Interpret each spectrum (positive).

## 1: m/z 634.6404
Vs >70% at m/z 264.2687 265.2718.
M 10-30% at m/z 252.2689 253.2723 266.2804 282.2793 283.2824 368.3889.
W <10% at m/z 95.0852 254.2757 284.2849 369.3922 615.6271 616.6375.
Tentative composition C42H82NO2+. What was isolated is the M+2 isotope of that ion. tR 25.1 min.

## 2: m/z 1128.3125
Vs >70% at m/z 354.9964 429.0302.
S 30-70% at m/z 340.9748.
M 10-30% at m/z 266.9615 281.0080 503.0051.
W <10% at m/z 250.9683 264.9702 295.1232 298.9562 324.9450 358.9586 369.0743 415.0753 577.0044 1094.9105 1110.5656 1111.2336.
Likely siloxane background ion. This scan alone may not settle the call. Confidence 0.93. tR 25.3 min.

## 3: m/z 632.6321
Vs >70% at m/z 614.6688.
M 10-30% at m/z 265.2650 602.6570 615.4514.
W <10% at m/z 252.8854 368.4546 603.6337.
Ion formula C42H82NO2+; adduct and structure open. This scan alone may not settle the call. Some main peaks are unassigned, so the spectrum may be mixed. tR 25.1 min.

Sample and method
Organism: Homo sapiens
Run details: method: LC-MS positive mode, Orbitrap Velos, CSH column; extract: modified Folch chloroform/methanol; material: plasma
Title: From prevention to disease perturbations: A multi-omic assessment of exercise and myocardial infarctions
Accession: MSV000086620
